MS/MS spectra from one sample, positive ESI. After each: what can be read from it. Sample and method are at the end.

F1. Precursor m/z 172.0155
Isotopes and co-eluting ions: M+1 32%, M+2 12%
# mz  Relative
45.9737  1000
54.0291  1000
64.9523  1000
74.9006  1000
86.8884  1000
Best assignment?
Reads as inorganic or metal-containing ion. Estimated probability 0.65. RT 1329 s. Collision energy 20.

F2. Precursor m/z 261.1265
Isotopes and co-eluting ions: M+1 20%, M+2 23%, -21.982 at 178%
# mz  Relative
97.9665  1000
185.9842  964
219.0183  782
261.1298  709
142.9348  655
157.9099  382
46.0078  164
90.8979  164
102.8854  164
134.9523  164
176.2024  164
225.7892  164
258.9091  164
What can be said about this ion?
Tentative composition C10H22NaO6+. Another ion of the same compound would help confirm this. Much of the strong signal is not assigned to this ion. RT 1330 s. Collision energy 20.

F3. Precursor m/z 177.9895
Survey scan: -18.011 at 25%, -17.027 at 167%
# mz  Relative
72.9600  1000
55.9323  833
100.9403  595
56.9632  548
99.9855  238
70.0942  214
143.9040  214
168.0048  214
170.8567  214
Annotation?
Reads as inorganic or metal-containing ion. Estimated probability 0.65. RT 1330 s. Collision energy 20.

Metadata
Organism or sample type: Homo sapiens
Acquired on: Bruker TIMS tof MS
Study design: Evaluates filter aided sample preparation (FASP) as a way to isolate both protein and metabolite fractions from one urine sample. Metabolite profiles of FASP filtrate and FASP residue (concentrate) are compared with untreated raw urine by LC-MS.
Extract: untreated raw urine
Material: urine
Run details: sample source: Urine; chromatography: Reversed phase; Bruker Intensity Solo 1.8 C18-2 (2.1 × 100 mm 1.8 μm 90 Å)
Study: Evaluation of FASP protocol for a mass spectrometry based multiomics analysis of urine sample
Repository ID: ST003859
